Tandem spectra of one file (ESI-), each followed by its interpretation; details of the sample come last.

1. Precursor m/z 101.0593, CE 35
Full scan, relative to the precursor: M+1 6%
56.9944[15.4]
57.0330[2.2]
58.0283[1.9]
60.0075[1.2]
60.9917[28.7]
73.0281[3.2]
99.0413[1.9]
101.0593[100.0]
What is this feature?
Mass differences fit C2H4 to 73.0281. Small ions: 73.0281 C3H5O2-, 58.0283 C2H4NO-, 57.0330 C3H5O-. Retention 18.5 min.

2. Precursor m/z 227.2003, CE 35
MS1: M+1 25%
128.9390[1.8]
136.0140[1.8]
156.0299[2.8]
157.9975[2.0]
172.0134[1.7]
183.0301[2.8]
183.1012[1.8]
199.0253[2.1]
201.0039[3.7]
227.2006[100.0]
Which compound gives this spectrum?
Not annotated. Retention 17.6 min.

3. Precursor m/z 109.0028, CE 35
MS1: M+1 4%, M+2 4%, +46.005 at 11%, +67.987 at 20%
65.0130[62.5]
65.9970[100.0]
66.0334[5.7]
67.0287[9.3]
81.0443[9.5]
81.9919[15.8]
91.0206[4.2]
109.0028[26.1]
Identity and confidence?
Mass differences fit HCN to 81.9919, HNCO to 65.9970, CO2 to 65.0130. Retention 17.6 min.

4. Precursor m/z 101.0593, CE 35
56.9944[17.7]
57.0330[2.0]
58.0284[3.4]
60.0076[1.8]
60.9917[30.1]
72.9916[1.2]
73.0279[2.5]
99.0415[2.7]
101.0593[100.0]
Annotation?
Small ions: 73.0279 C3H5O2-, 58.0284 C2H4NO-, 57.0330 C3H5O-. The spectrum may be mixed. Retention 18.0 min.

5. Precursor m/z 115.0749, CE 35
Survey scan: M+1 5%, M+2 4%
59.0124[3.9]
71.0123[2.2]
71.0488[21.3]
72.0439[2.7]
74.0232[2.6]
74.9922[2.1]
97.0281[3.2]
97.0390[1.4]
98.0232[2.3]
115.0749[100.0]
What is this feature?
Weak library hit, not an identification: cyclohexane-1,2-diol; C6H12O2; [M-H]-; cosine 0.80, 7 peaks. Formula candidates: C6H11O2- (42% of fragment height). If right, neutral C6H12O2, [M-H]-. Under C6H11O2-: fragment formulas: 71.0488 C4H7O-, 71.0123 C3H3O2-, 59.0124 C2H3O2-. Mass differences fit C4H8 to 59.0124. Retention 18.2 min.

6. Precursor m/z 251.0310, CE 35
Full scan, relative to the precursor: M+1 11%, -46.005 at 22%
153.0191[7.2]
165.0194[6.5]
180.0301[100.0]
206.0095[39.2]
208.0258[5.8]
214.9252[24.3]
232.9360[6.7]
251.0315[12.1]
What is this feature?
Formula candidates: C10H7N2O6- (74% of fragment height). Under C10H7N2O6-: peaks explained: 208.0258 C9H6NO5-, 180.0301 C8H6NO4-, 165.0194 C8H5O4-, 153.0191 C7H5O4-. Mass differences fit CH3NO to 206.0095. Retention 17.5 min.

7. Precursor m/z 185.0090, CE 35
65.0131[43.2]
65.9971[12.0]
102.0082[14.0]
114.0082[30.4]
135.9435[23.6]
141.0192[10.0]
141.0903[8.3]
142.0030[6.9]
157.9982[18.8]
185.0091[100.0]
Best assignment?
Mass differences fit HCN to 157.9982. The spectrum may be mixed. Retention 17.5 min.

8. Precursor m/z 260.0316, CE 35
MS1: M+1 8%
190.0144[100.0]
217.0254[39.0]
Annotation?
Formula candidates: C9H11NO6P- (94% of fragment height). If right, neutral C9H12NO6P, [M-H]-. Mass differences fit HNCO to 217.0254. Retention 18.0 min.

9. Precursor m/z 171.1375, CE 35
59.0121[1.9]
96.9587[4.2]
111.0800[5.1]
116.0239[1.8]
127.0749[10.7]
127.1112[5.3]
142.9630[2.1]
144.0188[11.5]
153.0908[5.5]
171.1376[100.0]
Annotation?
Tentative composition C10H19O2-. This spectrum alone may not be enough to confirm it. The spectrum may be mixed. Retention 18.1 min.

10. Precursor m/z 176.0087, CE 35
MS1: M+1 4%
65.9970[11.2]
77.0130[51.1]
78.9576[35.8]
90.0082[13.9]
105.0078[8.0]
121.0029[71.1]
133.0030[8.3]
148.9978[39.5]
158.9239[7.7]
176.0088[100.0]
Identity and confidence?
Mass differences fit HCN to 148.9978, HNCO to 133.0030, C3H2O3 to 90.0082. Retention 18.4 min.

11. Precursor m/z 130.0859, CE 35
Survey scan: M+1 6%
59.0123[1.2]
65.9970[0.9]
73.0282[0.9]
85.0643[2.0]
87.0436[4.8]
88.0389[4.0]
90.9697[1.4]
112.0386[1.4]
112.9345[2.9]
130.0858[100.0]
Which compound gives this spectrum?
Mass differences fit C3H6 to 88.0389, CH3NO to 85.0643. Small ions: 88.0389 C3H6NO2-, 87.0436 C4H7O2-, 73.0282 C3H5O2-, 59.0123 C2H3O2-. Retention 18.3 min.

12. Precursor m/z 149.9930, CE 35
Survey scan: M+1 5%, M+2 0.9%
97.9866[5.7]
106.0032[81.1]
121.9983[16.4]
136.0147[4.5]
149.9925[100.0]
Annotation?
Mass differences fit CO to 121.9983, CO2 to 106.0032. Retention 18.1 min.

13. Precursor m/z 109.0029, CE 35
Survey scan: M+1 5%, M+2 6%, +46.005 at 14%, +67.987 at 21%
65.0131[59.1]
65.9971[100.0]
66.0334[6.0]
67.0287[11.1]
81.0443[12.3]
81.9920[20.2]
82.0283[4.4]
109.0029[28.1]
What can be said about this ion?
Mass differences fit HCN to 81.9920, HNCO to 65.9971, CO2 to 65.0131. Retention 18.2 min.

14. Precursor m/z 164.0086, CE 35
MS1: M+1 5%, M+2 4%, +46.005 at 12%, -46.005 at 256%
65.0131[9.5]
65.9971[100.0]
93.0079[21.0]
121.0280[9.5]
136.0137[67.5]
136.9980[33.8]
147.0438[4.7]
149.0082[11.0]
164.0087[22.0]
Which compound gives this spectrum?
Reads as magnesium adduct ion (MgC5H4N2O3-). Retention 18.4 min.

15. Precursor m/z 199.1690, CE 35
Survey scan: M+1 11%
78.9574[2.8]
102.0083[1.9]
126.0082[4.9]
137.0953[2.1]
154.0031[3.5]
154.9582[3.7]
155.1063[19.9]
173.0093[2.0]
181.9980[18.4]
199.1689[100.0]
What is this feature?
No annotation. Retention 17.9 min.

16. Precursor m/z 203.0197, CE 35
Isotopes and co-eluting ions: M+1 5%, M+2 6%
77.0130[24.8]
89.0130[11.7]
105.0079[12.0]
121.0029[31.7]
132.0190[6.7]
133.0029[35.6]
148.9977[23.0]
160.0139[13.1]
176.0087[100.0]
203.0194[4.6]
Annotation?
Mass differences fit HCN to 176.0087, HNCO to 160.0139. Retention 18.1 min.

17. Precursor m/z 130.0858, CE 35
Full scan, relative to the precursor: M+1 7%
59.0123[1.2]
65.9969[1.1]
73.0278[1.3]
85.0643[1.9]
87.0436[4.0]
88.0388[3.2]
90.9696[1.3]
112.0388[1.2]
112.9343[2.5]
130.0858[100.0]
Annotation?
Mass differences fit C3H6 to 88.0388, CH3NO to 85.0643. Small ions: 88.0388 C3H6NO2-, 87.0436 C4H7O2-, 73.0278 C3H5O2-, 59.0123 C2H3O2-. Retention 17.5 min.

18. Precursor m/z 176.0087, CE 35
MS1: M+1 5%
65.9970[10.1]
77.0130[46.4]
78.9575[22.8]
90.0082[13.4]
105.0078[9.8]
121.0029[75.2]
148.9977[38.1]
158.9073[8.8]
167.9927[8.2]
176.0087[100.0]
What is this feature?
Mass differences fit HCN to 148.9977, C3H2O3 to 90.0082. Retention 17.6 min.

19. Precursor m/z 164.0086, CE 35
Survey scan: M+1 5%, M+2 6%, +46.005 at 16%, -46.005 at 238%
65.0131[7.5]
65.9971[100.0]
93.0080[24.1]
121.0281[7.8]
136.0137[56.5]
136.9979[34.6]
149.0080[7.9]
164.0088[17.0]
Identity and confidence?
Reads as magnesium adduct ion (MgC5H4N2O3-). Retention 17.9 min.

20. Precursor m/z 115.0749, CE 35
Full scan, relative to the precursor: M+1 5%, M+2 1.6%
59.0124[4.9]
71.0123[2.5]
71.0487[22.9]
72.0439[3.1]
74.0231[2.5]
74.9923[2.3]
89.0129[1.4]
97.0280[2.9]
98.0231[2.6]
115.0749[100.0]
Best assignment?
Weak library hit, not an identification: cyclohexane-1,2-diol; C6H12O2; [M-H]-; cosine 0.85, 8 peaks. Formula candidates: C6H11O2- (45% of fragment height). If right, neutral C6H12O2, [M-H]-. Under C6H11O2-: assigned ions: 71.0487 C4H7O-, 71.0123 C3H3O2-, 59.0124 C2H3O2-. Mass differences fit C4H8 to 59.0124. Retention 17.8 min.

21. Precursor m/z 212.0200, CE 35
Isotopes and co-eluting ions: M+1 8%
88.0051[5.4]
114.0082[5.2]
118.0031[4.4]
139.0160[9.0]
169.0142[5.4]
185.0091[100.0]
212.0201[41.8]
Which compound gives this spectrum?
Formula candidates: C8H6NO6- (57% of fragment height). If right, neutral C8H7NO6, [M-H]-. Under C8H6NO6-: main product ions: 185.0091 C7H5O6-, 169.0142 C7H5O5-, 88.0051 C2H2NO3-. Mass differences fit HCN to 185.0091. Retention 18.2 min.

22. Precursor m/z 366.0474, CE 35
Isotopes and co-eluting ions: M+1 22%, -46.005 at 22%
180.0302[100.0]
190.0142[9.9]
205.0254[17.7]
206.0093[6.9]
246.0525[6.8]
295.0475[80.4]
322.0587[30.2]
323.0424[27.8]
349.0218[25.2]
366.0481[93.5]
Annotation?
Formula candidates: C15H13ClN3O6- (100% of fragment height). Mass differences fit NH3 to 349.0218, HNCO to 323.0424, CO2 to 322.0587. Retention 18.1 min.

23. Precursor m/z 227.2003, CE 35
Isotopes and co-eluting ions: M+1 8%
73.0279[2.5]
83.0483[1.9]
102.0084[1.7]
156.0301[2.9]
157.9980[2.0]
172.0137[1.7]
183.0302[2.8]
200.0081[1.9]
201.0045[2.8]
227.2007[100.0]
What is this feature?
Small ions: 73.0279 C3H5O2-. Retention 18.4 min.

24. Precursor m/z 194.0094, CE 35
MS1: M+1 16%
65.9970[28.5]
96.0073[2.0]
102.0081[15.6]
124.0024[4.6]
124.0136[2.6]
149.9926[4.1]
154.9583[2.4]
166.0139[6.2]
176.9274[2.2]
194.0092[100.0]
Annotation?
Mass differences fit CO to 166.0139. Retention 18.7 min.

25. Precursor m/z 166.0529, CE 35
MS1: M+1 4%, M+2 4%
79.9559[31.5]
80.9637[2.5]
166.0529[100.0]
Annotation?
Formula candidates: C5H12NO3S- (61% of fragment height). Retention 18.2 min.

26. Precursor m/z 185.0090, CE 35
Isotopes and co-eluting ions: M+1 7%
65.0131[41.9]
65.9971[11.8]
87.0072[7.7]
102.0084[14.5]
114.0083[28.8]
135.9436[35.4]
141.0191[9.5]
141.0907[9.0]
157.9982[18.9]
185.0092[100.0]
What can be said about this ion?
Mass differences fit HCN to 157.9982, CO2 to 141.0191. Small ions: 87.0072 C3H3O3-. Retention 18.3 min.

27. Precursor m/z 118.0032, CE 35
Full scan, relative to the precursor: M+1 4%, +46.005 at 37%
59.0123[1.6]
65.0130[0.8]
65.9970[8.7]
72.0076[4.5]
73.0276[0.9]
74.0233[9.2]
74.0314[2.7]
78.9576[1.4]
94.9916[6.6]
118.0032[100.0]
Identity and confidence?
Unknown. Retention 18.2 min.

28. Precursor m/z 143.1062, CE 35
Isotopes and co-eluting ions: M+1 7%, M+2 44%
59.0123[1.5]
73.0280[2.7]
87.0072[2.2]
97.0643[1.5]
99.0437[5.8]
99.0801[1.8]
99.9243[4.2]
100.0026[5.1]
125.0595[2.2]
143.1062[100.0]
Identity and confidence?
Mass differences fit C2H6O to 97.0643. Small ions: 73.0280 C3H5O2-, 59.0123 C2H3O2-. Retention 18.1 min.

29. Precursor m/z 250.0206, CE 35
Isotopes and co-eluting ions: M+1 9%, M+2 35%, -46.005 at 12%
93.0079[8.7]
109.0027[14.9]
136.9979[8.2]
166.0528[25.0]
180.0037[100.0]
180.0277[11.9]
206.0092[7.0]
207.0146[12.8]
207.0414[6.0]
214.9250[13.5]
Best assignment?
Mass differences fit HNCO to 207.0146, C2H8NO4P to 109.0027. Retention 18.6 min.

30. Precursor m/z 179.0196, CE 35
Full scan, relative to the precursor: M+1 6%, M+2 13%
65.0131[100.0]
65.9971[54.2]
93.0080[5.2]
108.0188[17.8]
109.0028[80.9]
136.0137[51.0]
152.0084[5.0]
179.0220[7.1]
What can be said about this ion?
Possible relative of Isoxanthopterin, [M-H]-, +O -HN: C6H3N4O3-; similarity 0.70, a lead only. Mass differences fit HNCO to 136.0137. Small ions: 108.0188 C4H2N3O-. Retention 18.3 min.
